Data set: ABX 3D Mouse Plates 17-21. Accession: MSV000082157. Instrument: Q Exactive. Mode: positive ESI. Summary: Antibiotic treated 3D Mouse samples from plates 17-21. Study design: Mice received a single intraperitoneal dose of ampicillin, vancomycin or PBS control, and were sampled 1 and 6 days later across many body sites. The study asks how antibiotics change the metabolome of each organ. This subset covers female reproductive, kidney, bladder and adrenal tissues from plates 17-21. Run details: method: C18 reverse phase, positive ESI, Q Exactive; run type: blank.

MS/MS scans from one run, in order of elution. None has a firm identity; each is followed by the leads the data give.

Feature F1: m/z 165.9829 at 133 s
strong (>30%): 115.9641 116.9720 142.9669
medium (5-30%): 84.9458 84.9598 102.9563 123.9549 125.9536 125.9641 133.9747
Likely inorganic or metal-containing ion. Confidence 0.80.

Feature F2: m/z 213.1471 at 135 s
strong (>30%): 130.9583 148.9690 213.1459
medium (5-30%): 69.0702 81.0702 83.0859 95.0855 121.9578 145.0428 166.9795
Likely inorganic or metal-containing ion. This scan alone may not settle the call. Confidence 0.73.

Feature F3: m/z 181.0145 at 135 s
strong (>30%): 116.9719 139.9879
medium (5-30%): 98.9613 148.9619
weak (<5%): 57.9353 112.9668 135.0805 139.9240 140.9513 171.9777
Likely inorganic or metal-containing ion. Confidence 0.80.

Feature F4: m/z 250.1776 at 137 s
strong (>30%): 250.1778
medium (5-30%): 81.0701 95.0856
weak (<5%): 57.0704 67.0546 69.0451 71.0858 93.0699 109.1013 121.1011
Ion C13H25NNaO2+, likely [M+Na]+ of C13H25NO2; structure open. Another ion of the same compound would help confirm this. Confidence 0.80.

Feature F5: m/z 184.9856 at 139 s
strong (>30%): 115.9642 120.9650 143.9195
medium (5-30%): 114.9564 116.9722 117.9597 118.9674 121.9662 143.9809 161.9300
Likely inorganic or metal-containing ion. This scan alone may not settle the call. Confidence 0.78.

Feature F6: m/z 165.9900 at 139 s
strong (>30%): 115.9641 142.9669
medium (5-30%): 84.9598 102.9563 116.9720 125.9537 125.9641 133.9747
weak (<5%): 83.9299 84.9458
Likely inorganic or metal-containing ion. Confidence 0.80.

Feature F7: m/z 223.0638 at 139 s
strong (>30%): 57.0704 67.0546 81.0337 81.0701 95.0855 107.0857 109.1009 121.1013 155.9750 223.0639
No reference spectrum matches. No confident formula.

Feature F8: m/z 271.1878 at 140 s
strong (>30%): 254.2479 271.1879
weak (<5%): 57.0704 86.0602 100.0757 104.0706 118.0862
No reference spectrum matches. No confident formula.

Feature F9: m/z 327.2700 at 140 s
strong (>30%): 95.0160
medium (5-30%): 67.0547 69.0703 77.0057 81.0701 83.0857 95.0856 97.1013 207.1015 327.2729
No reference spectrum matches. No confident formula.

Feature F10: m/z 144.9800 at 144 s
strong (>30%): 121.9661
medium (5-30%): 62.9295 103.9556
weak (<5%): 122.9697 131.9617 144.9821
Likely inorganic or metal-containing ion. This scan alone may not settle the call. Confidence 0.78.

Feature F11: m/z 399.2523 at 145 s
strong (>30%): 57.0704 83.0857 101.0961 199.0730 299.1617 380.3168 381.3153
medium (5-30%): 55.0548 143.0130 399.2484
Composition C18H40O7P+; not identified further. Likely class: Organic phosphoric acids and derivatives. Confidence 1.00.

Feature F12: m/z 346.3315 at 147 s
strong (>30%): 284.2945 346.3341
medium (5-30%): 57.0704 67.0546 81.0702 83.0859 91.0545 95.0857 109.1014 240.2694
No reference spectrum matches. Tentative formulas, best first: C20H44NO3+ (score 0.79, explains 84%).

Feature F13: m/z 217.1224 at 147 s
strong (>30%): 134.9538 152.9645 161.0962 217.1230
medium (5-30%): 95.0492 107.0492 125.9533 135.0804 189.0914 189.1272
Best ion formula, uncertain: C14H17O2+. Confidence 0.83.

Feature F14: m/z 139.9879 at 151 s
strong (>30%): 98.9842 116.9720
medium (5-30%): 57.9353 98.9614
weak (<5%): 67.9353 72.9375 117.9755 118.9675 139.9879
Likely inorganic or metal-containing ion. Confidence 0.80.

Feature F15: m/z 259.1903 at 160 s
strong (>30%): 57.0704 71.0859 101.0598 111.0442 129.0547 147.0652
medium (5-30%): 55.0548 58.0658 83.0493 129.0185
Fragment formulas: 129.0547 C6H9O3+, 111.0442 C6H7O2+, 101.0598 C5H9O2+. [M+H]+ of C14H26O4; probably Mono(2-ethylhexyl) adipate, CCCCC(CC)COC(=O)CCCCC(=O)O or a near isomer. Likely class: Fatty Acyls. Confidence 0.83.
Structure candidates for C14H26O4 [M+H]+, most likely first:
  24% Mono(2-ethylhexyl) adipate, CCCCC(CC)COC(=O)CCCCC(=O)O
  4% Diisobutyl adipate, CC(C)COC(=O)CCCCC(=O)OCC(C)C
  72% not listed

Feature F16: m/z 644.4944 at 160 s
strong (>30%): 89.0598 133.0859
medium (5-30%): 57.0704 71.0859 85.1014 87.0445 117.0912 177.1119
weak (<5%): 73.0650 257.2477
Assigned ions: 133.0859 C6H13O3+, 89.0598 C4H9O2+, 71.0859 C5H11+, 57.0704 C4H9+. Tentatively CCCCCCCCCCCCOCCOCCOCCOCCOCCOCCOCCOCCOCCOCCO or a related isomer (C32H66O11, [M+NH4]+). Likely class: Organooxygen compounds. Confidence 0.53.
Structure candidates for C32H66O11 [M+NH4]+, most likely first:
  53% CCCCCCCCCCCCOCCOCCOCCOCCOCCOCCOCCOCCOCCOCCO
  47% not listed

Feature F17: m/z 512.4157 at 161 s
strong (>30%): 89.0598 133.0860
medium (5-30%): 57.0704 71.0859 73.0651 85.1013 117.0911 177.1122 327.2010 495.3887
Assigned ions: 133.0860 C6H13O3+, 89.0598 C4H9O2+, 71.0859 C5H11+, 57.0704 C4H9+. Tentatively Dodecylheptaglycol, CCCCCCCCCCCCOCCOCCOCCOCCOCCOCCOCCO or a related isomer (C26H54O8, [M+NH4]+). Likely class: Organooxygen compounds. Confidence 0.53.
Structure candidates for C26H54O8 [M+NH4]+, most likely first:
  33% Dodecylheptaglycol, CCCCCCCCCCCCOCCOCCOCCOCCOCCOCCOCCO
  67% not listed

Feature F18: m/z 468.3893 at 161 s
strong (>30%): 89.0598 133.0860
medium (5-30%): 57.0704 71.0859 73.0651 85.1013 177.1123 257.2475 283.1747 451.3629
Tentatively Hexaethylene glycol monododecyl ether, CCCCCCCCCCCCOCCOCCOCCOCCOCCOCCO or a related isomer (C24H50O7, [M+NH4]+). Likely class: Organooxygen compounds. Confidence 0.53.
Structure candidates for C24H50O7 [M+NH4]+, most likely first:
  35% Hexaethylene glycol monododecyl ether, CCCCCCCCCCCCOCCOCCOCCOCCOCCOCCO
  65% not listed

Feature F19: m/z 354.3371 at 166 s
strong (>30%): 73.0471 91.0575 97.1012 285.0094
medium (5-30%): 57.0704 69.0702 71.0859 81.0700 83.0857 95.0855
Peaks explained: 97.1012 C7H13+, 83.0857 C6H11+, 69.0702 C5H9+. Best ion formula, uncertain: C22H44NO2+. Much of the strong signal is not assigned to this ion.

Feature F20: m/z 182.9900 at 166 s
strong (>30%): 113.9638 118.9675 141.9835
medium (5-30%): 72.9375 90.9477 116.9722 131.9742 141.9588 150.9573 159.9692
Likely inorganic or metal-containing ion. Confidence 0.80.

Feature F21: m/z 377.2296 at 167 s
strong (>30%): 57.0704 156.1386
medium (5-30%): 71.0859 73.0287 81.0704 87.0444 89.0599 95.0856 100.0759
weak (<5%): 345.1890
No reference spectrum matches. No confident formula.

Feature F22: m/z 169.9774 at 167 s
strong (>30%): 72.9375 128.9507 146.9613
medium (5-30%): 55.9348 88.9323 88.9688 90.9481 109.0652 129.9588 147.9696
Likely inorganic or metal-containing ion. Confidence 0.80.

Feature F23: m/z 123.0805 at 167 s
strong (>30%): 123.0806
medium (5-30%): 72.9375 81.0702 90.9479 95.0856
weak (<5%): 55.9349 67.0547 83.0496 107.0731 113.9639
Fragment formulas: 95.0856 C7H11+, 81.0702 C6H9+, 67.0547 C5H7+. Ion C8H11O+, likely [M+H]+ of C8H10O; structure open.

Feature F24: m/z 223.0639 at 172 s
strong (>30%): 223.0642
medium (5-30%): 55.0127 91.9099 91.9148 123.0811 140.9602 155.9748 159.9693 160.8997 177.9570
Likely inorganic or metal-containing ion. This scan alone may not settle the call. Confidence 0.77.

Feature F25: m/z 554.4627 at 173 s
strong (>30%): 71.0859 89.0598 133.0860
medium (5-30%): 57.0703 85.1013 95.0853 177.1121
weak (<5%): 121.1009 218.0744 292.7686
Tentatively CCCCCCCCCCCCCCCOCCOCCOCCOCCOCCOCCOCCO or a related isomer (C29H60O8, [M+NH4]+). Likely class: Organooxygen compounds. Confidence 0.62.
Structure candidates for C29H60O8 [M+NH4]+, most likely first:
  62% CCCCCCCCCCCCCCCOCCOCCOCCOCCOCCOCCOCCO
  38% not listed

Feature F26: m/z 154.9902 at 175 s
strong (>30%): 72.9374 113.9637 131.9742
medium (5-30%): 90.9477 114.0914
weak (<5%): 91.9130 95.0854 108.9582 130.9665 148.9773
Likely inorganic or metal-containing ion. Confidence 0.80.

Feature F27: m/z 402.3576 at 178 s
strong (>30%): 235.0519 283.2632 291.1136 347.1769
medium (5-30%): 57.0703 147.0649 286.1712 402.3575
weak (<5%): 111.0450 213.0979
Composition C23H48NO4+; not identified further. Another ion of the same compound would help confirm this. Much of the strong signal is not assigned to this ion.

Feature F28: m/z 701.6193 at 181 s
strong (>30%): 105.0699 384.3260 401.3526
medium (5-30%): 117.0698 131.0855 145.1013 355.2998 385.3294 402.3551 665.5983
Best ion formula, uncertain: C44H81N2O4+. Likely class: Fatty Acyls. Confidence 0.67.
Structure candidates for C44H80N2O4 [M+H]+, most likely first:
  37% CCCCCCC(O)CCCCCCCCCCC(=O)NCc1cccc(CNC(=O)CCCCCCCCCCC(O)CCCCCC)c1
  63% not listed

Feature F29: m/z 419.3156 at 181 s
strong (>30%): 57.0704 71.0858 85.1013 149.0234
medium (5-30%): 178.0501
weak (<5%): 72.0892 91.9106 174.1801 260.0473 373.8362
Ion C26H43O4+, likely [M+H]+ of C26H42O4; structure open. Likely class: Benzene and substituted derivatives. Confidence 0.96.
Structure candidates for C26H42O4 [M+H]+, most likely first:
  30% Diisononyl phthalate, CC(C)CCCCCCOC(=O)c1ccccc1C(=O)OCCCCCCC(C)C
  5% Bis(3,5,5-trimethylhexyl) phthalate, CC(CCOC(=O)c1ccccc1C(=O)OCCC(C)CC(C)(C)C)CC(C)(C)C
  3% bis(2,4-dimethylheptyl) benzene-1,2-dicarboxylate, CCCC(C)CC(C)COC(=O)c1ccccc1C(=O)OCC(C)CC(C)CCC
  62% not listed

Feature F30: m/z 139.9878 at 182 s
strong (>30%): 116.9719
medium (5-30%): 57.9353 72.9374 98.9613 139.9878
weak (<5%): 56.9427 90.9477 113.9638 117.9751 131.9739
Likely inorganic or metal-containing ion. Confidence 0.80.

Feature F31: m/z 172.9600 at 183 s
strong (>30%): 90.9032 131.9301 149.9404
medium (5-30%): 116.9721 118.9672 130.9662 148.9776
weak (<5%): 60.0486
Likely inorganic or metal-containing ion. Confidence 0.80.

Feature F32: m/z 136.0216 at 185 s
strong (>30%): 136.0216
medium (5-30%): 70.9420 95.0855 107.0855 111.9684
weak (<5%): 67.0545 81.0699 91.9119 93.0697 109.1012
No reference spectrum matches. No confident formula.

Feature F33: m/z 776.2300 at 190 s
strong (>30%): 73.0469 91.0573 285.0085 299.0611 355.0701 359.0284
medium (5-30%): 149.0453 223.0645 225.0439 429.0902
Likely siloxane background ion. Confidence 0.95.

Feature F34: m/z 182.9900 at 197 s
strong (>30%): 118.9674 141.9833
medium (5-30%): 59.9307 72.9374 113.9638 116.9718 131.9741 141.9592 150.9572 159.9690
Likely inorganic or metal-containing ion. Confidence 0.80.
